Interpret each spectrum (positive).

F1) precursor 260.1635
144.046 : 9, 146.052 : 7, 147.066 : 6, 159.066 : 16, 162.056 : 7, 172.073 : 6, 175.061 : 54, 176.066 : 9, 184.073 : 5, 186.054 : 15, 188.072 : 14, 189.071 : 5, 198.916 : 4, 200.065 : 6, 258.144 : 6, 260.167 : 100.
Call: Likely formula C16H21NO2 ([M+H]+, ion C16H22NO2+). Elutes at 6.2 min.

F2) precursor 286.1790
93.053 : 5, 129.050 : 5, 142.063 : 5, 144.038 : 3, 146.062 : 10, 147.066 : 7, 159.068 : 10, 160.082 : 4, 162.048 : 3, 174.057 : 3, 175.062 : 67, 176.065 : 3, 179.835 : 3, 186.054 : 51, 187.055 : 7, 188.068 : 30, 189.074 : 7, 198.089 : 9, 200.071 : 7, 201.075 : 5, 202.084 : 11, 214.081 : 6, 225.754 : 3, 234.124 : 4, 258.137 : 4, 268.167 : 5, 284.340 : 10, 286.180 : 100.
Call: Probably not a sample metabolite as such: calcium adduct ion, CaC15H29NNa+. (p = 0.79). Elutes at 6.2 min.

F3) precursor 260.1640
93.053 : 5, 108.083 : 4, 129.058 : 3, 146.060 : 25 C9H8NO+ (C7H14O lost), 147.072 : 11, 148.074 : 5, 159.072 : 4, 161.043 : 4, 175.062 : 42, 176.068 : 12, 186.057 : 16, 188.071 : 29 C11H10NO2+ (C5H12 lost), 189.074 : 15, 200.068 : 9, 202.080 : 5, 216.100 : 3 C13H14NO2+ (C3H8 lost), 258.154 : 6, 260.164 : 100 precursor.
Call: Likely formula C16H21NO2 ([M+H]+, ion C16H22NO2+). (p = 0.77). Elutes at 6.5 min.
Chance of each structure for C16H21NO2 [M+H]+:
  2-heptyl-3-hydroxy-4(1H)-Quinolone, CCCCCCCc1nc2ccccc2c(O)c1O (18%)
  none of these (82%)

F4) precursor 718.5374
95.081 : 5, 239.240 : 6, 265.252 : 13 C18H33O+, 282.279 : 8 C18H36NO+, 308.292 : 9 C20H38NO+, 313.265 : 7, 575.508 : 5 C37H67O4+ (C2H10NO4P lost), 577.519 : 100 C37H69O4+ (C2H8NO4P lost), 578.527 : 40 C33H73NO4P+ (C6H4O4 lost), 579.518 : 10 C33H72O5P+ (C6H5NO3 lost).
Call: Likely formula C39H76NO8P ([M+H]+, ion C39H77NO8P+). Class: Glycerophospholipids. (p = 0.89). Elutes at 6.4 min.

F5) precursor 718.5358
95.087 : 5 C7H11+, 97.099 : 4, 121.102 : 4 C9H13+, 167.134 : 4, 239.233 : 11, 265.254 : 12 C18H33O+, 266.257 : 8, 282.279 : 7 C18H36NO+, 308.293 : 11 C20H38NO+, 312.152 : 5, 313.287 : 4 C23H37+, 339.290 : 7 C21H39O3+, 575.509 : 11 C37H67O4+ (C2H10NO4P lost), 577.517 : 100 C37H69O4+ (C2H8NO4P lost), 578.520 : 29, 579.532 : 13, 580.541 : 6.
Call: Likely formula C39H76NO8P ([M+H]+, ion C39H77NO8P+). Class: Glycerophospholipids. (p = 0.97). Elutes at 6.4 min.

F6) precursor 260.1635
147.068 : 20, 159.069 : 16, 172.071 : 4, 175.063 : 52, 176.054 : 9, 186.054 : 13, 187.061 : 4, 188.072 : 24 C11H10NO2+ (C5H12 lost), 200.100 : 4, 202.092 : 4, 258.147 : 9, 260.162 : 100 precursor.
Call: [M+H]+ of C16H21NO2; best candidate, uncertain: 2-heptyl-3-hydroxy-4(1H)-Quinolone, CCCCCCCc1nc2ccccc2c(O)c1O. (p = 0.53). Elutes at 6.3 min.
Chance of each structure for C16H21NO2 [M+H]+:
  2-heptyl-3-hydroxy-4(1H)-Quinolone, CCCCCCCc1nc2ccccc2c(O)c1O (53%)
  none of these (47%)

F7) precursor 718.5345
95.084 : 6 C7H11+, 109.096 : 6, 111.112 : 13, 170.164 : 6, 193.203 : 8, 247.245 : 6 C18H31+, 250.846 : 8, 260.168 : 5, 265.248 : 6, 280.261 : 5 C18H34NO+, 282.282 : 5 C18H36NO+, 283.278 : 5, 301.212 : 6, 308.289 : 6, 308.905 : 8, 315.222 : 5, 337.208 : 5, 339.292 : 16, 341.930 : 6, 406.326 : 8, 431.158 : 6, 433.225 : 6, 456.318 : 9 C25H47NO4P+, 575.494 : 5, 576.498 : 8 C36H66NO4+ (C3H11O4P lost), 577.519 : 100 C37H69O4+ (C2H8NO4P lost), 578.527 : 22 C33H73NO4P+ (C6H4O4 lost), 579.525 : 5.
Call: Probably PE 34:1, C39H76NO8P, as [M+H]+. (p = 0.75). Elutes at 6.6 min.

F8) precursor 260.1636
130.066 : 3 C9H8N+ (C7H14O2 lost), 146.057 : 7, 147.065 : 13, 148.078 : 2, 159.068 : 6, 162.052 : 3, 174.057 : 3, 175.062 : 30, 176.070 : 2 C10H10NO2+ (C6H12 lost), 186.058 : 12, 188.073 : 4 C11H10NO2+ (C5H12 lost), 189.079 : 4, 230.103 : 3, 258.151 : 3, 260.165 : 100 precursor.
Call: Likely formula C16H21NO2 ([M+H]+, ion C16H22NO2+). (p = 0.77). Elutes at 6.6 min.
Chance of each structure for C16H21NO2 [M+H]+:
  2-heptyl-3-hydroxy-4(1H)-Quinolone, CCCCCCCc1nc2ccccc2c(O)c1O (38%)
  none of these (62%)

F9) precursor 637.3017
141.070 : 4 C11H9+, 147.115 : 6, 158.963 : 4, 161.140 : 5, 187.008 : 5, 203.909 : 6, 241.139 : 5, 283.091 : 5, 337.024 : 43, 339.072 : 6, 347.278 : 5 C19H39O5+, 393.080 : 47, 394.085 : 7, 469.134 : 4, 525.181 : 14 C25H35O8P2+ (C8H16 lost), 526.172 : 5, 581.238 : 100 C29H43O8P2+ (C4H8 lost), 582.250 : 17, 606.383 : 5, 637.299 : 13 precursor.
Call: Best ion formula, uncertain: C33H51O8P2+. (p = 0.58). Elutes at 6.2 min.
Chance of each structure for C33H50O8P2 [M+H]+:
  CC(C)(C)c1ccc(OP2(=O)OCC3(CO2)COP(=O)(Oc2ccc(C(C)(C)C)cc2C(C)(C)C)OC3)c(C(C)(C)C)c1 (47%)
  none of these (53%)

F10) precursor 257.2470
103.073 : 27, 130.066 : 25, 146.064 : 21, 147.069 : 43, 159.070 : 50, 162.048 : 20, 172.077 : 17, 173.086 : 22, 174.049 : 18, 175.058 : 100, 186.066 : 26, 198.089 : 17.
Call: Best ion formula, uncertain: C16H33O2+. A better scan would help confirm this. Some main peaks are unassigned, so the spectrum may be mixed. Elutes at 6.4 min.

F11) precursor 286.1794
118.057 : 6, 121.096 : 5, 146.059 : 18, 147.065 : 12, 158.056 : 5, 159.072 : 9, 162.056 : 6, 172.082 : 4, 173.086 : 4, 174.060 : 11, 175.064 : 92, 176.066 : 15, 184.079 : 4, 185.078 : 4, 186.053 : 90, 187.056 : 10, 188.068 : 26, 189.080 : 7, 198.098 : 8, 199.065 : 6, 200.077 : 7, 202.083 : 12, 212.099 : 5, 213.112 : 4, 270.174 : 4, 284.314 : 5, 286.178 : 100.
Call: Probably not a sample metabolite as such: calcium adduct ion, CaC15H29NNa+. (p = 0.79). Elutes at 6.5 min.

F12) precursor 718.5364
95.087 : 8 C7H11+, 149.131 : 5 C11H17+, 211.941 : 5, 226.948 : 6, 239.240 : 5 C16H31O+, 240.239 : 5, 241.258 : 7, 260.164 : 17 C16H22NO2+, 261.166 : 8, 265.249 : 10, 280.279 : 5, 282.271 : 16, 288.181 : 7 C14H26NO5+, 311.271 : 5 C23H35+, 313.271 : 6 C19H37O3+, 332.205 : 5, 339.288 : 6 C21H39O3+, 355.114 : 6, 398.883 : 5, 408.133 : 11, 463.220 : 9, 576.479 : 8, 577.519 : 100 C37H69O4+ (C2H8NO4P lost), 578.522 : 21, 579.524 : 12, 675.258 : 12, 676.270 : 11, 702.085 : 9.
Call: Likely formula C39H76NO8P ([M+H]+, ion C39H77NO8P+). (p = 0.93). Elutes at 6.8 min.

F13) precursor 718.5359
85.102 : 9 C6H13+, 95.087 : 9 C7H11+, 109.103 : 7 C8H13+, 143.152 : 8, 217.104 : 6, 237.226 : 6, 239.233 : 11, 240.249 : 9, 244.168 : 8 C16H22NO+, 247.235 : 6, 265.263 : 10, 266.256 : 10, 282.314 : 7 C19H40N+, 308.298 : 12 C20H38NO+, 309.295 : 11, 314.273 : 7, 327.171 : 8, 339.288 : 15 C21H39O3+, 340.270 : 10, 406.337 : 8, 457.095 : 6, 516.442 : 10, 575.516 : 7 C34H72O4P+ (C5H5NO4 lost), 577.521 : 100 C37H69O4+ (C2H8NO4P lost), 578.515 : 31 C36H68NO4+ (C3H9O4P lost), 579.527 : 12, 580.531 : 6 C36H70NO4+ (C3H7O4P lost), 688.373 : 8.
Call: Likely formula C39H76NO8P ([M+H]+, ion C39H77NO8P+). (p = 0.89). Elutes at 6.6 min.

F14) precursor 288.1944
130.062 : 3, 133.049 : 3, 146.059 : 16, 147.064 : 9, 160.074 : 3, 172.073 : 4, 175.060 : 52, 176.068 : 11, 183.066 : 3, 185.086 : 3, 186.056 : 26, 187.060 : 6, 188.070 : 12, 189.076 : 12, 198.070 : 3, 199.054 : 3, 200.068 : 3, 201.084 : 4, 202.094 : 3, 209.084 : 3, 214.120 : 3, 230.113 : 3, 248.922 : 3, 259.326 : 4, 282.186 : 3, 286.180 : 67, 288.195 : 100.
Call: Best ion formula, uncertain: C18H26NO2+. A better scan would help confirm this. Elutes at 6.2 min.

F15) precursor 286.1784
133.056 : 3, 146.055 : 11, 147.067 : 14, 155.074 : 2, 158.068 : 6, 160.074 : 3 C10H10NO+ (C8H14O lost), 162.050 : 3, 170.097 : 2 C12H12N+ (C6H12O2 lost), 172.077 : 3 C11H10NO+ (C7H14O lost), 175.062 : 50, 176.068 : 8, 184.077 : 3 C12H10NO+ (C6H14O lost), 186.055 : 48 C11H8NO2+ (C7H16 lost), 188.068 : 23, 189.071 : 5, 198.090 : 3 C13H12NO+ (C5H12O lost), 199.086 : 2, 200.072 : 3 C12H10NO2+ (C6H14 lost), 202.079 : 5, 214.089 : 3, 215.090 : 3, 232.168 : 3 C15H22NO+ (C3H2O lost), 244.168 : 2 C16H22NO+ (C2H2O lost), 255.155 : 2, 258.198 : 3, 272.200 : 3, 273.205 : 6, 286.177 : 100 precursor.
Call: Best ion formula, uncertain: C18H24NO2+. A better scan would help confirm this. (p = 0.70). Elutes at 6.4 min.
Chance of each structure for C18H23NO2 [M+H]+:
  1-hydroxy-2-(non-1-en-1-yl)quinolin-4-one, CCCCCCCC=Cc1cc(=O)c2ccccc2n1O (13%)
  1-hydroxy-2-[(E)-non-2-enyl]quinolin-4-one, CCCCCCC=CCc1cc(=O)c2ccccc2n1O (6%)
  none of these (81%)

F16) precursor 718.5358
83.086 : 7 C6H11+, 97.105 : 6, 110.100 : 8, 122.094 : 6, 135.123 : 7, 149.126 : 7, 165.154 : 7, 167.984 : 7, 205.030 : 5, 239.238 : 4 C16H31O+, 240.229 : 8 C15H30NO+, 247.240 : 6 C18H31+, 265.249 : 23, 282.289 : 5, 308.278 : 6, 313.267 : 19, 322.289 : 6, 339.295 : 10, 341.305 : 6 C21H41O3+, 514.315 : 4, 517.398 : 4 C29H58O5P+, 575.511 : 10, 577.520 : 100 C37H69O4+ (C2H8NO4P lost), 578.525 : 44, 579.522 : 10, 648.350 : 5, 659.306 : 5, 660.311 : 6.
Call: Likely formula C39H76NO8P ([M+H]+, ion C39H77NO8P+). Class: Glycerophospholipids. (p = 0.96). Elutes at 6.2 min.

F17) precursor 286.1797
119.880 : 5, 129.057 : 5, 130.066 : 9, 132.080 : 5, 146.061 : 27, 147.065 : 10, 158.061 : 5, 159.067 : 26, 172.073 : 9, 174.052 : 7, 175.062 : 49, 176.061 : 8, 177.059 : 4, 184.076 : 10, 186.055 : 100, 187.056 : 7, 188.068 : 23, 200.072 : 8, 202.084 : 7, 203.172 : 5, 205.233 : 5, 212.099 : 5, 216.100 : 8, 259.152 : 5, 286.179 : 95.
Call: Probably not a sample metabolite as such: calcium adduct ion, CaC15H29NNa+. (p = 0.79). Elutes at 6.2 min.

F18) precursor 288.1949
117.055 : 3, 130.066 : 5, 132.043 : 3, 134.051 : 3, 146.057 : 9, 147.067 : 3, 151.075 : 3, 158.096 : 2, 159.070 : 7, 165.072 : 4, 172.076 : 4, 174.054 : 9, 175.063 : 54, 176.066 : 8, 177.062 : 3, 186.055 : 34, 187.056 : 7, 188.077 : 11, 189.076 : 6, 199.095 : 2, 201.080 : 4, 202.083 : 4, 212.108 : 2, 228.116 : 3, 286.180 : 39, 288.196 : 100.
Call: Ion formula C18H26NO2+; adduct and structure open. Elutes at 6.6 min.

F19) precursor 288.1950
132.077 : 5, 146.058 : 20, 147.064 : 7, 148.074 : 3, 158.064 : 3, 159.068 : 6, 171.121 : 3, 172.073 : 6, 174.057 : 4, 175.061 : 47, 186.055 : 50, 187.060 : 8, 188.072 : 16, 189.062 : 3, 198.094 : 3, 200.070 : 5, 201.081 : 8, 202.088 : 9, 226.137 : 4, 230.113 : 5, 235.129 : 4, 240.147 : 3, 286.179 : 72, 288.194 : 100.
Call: Ion formula C18H26NO2+; adduct and structure open. Elutes at 6.7 min.

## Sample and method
Species: Pseudomonas aeruginosa
Mass spectrometer: microTOF LC
Genotype: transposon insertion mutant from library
Extract: ethyl acetate/methanol
Strain: PA14
Project: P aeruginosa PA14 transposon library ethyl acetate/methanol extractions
